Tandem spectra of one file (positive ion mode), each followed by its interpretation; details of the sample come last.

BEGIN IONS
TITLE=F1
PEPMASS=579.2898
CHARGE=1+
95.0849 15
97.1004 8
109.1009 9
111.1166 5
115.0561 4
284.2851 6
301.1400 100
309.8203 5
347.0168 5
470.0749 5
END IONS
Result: Ion formula probably C32H44NaO8+. (p = 0.59). Observed at 5394 s.
Annotated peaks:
95.0849 = C7H11+
97.1004 = C7H13+
109.1009 = C8H13+
111.1166 = C8H15+
301.1400 = C16H22NaO4+

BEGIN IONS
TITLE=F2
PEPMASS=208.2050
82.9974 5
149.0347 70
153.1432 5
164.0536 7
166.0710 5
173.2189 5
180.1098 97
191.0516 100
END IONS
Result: Ion formula probably C14H26N+. Much of the strong signal is not assigned to this ion. Observed at 5364 s.

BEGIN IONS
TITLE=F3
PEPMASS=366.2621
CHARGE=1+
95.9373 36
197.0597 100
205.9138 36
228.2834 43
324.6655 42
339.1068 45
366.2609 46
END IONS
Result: Ion formula probably C21H36NO4+. Observed at 5351 s.

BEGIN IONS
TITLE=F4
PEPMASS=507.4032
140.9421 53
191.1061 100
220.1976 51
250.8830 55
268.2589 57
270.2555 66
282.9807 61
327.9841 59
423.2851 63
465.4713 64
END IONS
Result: Ion formula probably C31H55O5+. Observed at 5374 s.

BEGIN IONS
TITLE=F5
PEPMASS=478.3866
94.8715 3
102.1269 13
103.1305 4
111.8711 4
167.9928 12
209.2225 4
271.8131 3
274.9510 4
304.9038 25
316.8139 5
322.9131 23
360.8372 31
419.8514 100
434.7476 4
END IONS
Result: Ion formula probably C29H52NO4+. A better scan would help confirm this. Much of the strong signal is not assigned to this ion. Observed at 5367 s.

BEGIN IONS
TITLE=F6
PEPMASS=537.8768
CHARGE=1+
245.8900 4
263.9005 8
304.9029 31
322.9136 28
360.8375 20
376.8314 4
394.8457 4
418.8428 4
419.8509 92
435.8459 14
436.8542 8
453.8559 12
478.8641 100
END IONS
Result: Likely inorganic or metal-containing ion. (p = 0.80). Observed at 5402 s.

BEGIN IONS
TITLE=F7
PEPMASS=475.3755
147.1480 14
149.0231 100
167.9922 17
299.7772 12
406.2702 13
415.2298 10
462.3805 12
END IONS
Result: Ion formula probably C30H51O4+. Class: Benzene and substituted derivatives. (p = 0.74). Observed at 5406 s.
Candidates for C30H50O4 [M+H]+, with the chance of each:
20% Diundecyl phthalate, CCCCCCCCCCCOC(=O)c1ccccc1C(=O)OCCCCCCCCCCC
4% bis(9-methyldecyl) benzene-1,2-dicarboxylate, CC(C)CCCCCCCCOC(=O)c1ccccc1C(=O)OCCCCCCCCC(C)C
76% something else
Annotated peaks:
149.0231 = C8H5O3+

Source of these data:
Species: Homo sapiens
Acquired on: LTQ Orbitrap Velos
Study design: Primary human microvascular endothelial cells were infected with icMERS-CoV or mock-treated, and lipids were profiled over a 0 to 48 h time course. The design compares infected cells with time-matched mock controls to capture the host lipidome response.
Treatment: icMERS-CoV infection
Extract: MPLEx chloroform phase (lipids)
Material: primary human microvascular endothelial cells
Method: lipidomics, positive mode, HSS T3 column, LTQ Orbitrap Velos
Time: 0 h
Project: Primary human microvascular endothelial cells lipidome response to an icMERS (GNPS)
